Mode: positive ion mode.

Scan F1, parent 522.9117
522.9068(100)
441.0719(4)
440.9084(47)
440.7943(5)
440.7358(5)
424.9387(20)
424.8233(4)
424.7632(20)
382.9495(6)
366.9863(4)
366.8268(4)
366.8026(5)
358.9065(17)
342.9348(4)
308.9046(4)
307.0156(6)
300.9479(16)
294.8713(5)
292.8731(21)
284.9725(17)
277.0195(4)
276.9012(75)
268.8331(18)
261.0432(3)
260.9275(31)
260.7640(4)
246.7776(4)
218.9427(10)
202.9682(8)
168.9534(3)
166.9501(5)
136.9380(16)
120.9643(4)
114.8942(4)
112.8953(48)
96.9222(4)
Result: Likely inorganic or metal-containing ion. (p = 0.80). RT 0.4 min.

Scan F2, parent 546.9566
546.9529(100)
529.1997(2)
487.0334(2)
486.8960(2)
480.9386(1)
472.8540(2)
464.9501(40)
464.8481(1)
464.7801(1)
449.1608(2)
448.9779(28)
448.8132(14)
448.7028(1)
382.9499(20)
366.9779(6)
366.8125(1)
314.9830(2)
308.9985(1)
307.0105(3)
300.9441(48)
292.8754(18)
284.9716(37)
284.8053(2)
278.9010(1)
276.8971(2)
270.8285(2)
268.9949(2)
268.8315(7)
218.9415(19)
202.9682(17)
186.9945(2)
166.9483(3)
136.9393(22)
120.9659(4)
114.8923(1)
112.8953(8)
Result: Likely inorganic or metal-containing ion. (p = 0.80). RT 0.4 min.

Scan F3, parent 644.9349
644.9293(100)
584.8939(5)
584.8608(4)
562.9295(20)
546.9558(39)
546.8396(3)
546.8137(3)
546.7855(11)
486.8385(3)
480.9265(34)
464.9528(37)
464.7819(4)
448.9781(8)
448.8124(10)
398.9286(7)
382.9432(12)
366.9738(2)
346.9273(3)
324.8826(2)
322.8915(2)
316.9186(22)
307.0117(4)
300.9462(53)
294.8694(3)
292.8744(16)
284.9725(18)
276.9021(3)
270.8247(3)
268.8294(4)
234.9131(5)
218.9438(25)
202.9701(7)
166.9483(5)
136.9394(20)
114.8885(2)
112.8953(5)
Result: Likely inorganic or metal-containing ion. (p = 0.80). RT 0.4 min.

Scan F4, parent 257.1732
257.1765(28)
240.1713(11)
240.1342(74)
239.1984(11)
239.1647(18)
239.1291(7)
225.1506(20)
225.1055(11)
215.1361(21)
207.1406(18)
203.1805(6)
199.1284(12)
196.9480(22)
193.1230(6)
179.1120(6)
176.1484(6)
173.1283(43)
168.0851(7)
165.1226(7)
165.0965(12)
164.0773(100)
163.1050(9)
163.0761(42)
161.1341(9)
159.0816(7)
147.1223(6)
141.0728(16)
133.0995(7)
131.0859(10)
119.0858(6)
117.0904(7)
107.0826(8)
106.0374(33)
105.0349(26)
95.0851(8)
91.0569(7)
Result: Fragments with one fitting formula: 95.0851 C7H11+. RT 0.5 min.

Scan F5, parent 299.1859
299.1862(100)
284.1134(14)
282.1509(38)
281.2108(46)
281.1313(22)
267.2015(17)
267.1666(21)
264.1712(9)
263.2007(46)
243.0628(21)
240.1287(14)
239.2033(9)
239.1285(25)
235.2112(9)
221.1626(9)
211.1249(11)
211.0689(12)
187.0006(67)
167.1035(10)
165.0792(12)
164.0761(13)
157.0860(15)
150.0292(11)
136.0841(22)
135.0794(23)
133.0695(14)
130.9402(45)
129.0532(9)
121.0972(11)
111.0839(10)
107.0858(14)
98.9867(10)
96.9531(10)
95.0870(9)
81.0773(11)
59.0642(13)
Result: Fragments with one fitting formula: 107.0858 C8H11+. RT 0.5 min.

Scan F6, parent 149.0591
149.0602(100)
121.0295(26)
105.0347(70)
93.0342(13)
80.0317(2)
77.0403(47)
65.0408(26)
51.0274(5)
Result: Ion formula probably C9H9O2+. This spectrum alone may not be enough to confirm it. RT 0.6 min.

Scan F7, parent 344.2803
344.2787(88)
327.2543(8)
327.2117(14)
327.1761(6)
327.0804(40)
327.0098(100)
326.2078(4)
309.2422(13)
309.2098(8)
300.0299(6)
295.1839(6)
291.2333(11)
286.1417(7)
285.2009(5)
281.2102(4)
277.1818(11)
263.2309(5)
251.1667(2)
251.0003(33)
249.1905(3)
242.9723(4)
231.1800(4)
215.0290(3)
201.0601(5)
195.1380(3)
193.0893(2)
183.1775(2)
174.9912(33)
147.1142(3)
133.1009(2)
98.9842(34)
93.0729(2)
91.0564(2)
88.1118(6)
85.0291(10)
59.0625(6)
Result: Mass differences fit H2O + NH3 to 309.2422. Assigned ions: 309.2422 C19H33O3+, 291.2333 C19H31O2+, 85.0291 C4H5O2+. The ion is C19H38NO4+. Some main peaks are unassigned, so the spectrum may be mixed. RT 0.7 min.

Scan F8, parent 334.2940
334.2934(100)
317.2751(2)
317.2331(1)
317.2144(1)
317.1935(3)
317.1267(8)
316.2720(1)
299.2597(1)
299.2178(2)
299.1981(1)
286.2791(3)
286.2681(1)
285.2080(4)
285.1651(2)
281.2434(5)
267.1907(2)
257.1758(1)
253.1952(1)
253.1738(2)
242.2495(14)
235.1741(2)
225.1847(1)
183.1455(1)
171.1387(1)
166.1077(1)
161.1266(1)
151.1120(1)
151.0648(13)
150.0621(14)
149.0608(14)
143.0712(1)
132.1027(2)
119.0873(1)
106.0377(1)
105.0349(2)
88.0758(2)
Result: Fragments with one fitting formula: 132.1027 C6H14NO2+, 88.0758 C4H10NO+. RT 0.7 min.

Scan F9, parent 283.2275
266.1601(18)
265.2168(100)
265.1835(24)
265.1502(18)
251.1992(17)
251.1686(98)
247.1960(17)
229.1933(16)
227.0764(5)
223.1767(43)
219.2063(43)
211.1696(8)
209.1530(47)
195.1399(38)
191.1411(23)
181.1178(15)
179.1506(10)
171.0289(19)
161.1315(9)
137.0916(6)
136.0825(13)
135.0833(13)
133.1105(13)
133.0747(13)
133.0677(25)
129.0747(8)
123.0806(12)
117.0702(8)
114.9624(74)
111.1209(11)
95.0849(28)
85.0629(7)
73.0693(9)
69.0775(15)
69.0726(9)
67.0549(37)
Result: Mass differences fit H2O to 265.2168. Fragments with one fitting formula: 123.0806 C8H11O+, 95.0849 C7H11+, 67.0549 C5H7+. RT 0.8 min.

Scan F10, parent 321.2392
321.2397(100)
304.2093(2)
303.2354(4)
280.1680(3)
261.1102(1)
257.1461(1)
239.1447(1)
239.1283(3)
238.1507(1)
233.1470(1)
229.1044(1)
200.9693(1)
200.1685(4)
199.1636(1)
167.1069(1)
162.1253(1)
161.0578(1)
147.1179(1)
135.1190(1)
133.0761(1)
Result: The ion is C18H34NaO3+. Another ion of the same compound would help confirm this. RT 0.9 min.

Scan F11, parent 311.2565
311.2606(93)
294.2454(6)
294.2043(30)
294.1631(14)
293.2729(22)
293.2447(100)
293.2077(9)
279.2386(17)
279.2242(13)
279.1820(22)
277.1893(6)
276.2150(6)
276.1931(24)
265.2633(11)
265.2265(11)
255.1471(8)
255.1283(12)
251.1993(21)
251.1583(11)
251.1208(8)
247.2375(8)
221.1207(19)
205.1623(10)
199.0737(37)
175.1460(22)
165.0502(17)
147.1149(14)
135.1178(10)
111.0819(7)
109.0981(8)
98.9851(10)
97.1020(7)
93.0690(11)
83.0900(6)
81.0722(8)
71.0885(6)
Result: Fragments with one fitting formula: 97.1020 C7H13+, 93.0690 C7H9+. RT 1.1 min.

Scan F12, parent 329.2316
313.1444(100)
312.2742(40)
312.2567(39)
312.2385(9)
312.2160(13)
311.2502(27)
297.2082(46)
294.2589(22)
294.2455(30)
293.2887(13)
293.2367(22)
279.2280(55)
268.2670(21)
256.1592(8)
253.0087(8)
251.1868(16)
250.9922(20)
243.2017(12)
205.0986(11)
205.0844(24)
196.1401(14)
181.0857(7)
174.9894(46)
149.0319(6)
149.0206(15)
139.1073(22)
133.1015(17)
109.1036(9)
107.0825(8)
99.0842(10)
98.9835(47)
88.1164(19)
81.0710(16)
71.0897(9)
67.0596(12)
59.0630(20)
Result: Ion formula probably C18H33O5+. This spectrum alone may not be enough to confirm it. RT 1.1 min.

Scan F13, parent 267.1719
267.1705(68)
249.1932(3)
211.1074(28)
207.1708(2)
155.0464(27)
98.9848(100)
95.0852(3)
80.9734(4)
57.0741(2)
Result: Formula candidates: C12H28O4P+ (45% of fragment height). RT 1.1 min.

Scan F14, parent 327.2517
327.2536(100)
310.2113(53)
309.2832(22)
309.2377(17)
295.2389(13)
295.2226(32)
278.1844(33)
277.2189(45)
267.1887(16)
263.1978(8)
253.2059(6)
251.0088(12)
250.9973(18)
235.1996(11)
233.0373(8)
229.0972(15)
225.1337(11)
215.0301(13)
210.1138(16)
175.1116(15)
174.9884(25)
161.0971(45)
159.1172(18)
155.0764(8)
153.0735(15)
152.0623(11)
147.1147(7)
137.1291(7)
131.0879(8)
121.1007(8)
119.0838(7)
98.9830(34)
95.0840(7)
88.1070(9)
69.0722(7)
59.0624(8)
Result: Ion formula probably C19H35O4+. RT 1.2 min.

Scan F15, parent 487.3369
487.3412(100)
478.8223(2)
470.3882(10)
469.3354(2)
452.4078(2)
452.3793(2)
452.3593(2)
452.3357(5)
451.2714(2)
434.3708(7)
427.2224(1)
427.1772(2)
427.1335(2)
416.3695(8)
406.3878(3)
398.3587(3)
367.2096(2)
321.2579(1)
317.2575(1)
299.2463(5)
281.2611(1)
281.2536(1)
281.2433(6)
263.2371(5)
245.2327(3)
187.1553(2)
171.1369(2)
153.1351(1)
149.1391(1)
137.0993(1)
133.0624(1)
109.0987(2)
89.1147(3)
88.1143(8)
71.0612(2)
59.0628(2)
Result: Fragments with one fitting formula: 149.1391 C5H17N4O+, 71.0612 C3H7N2+. RT 1.2 min.

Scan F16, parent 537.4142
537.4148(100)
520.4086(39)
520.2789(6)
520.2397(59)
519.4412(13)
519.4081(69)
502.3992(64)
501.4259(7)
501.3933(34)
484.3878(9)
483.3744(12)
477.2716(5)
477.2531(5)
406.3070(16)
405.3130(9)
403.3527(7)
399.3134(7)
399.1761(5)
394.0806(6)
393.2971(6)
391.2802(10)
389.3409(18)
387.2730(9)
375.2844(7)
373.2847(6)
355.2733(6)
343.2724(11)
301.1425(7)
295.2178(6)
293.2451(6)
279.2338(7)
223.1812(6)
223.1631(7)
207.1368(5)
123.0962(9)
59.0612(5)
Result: Mass differences fit 2 H2O to 501.3933. Fragments with one fitting formula: 59.0612 C2H7N2+. RT 1.2 min.

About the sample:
Sample metadata: method: positive mode QTOF lipidomics; run type: pooled QC
Dataset: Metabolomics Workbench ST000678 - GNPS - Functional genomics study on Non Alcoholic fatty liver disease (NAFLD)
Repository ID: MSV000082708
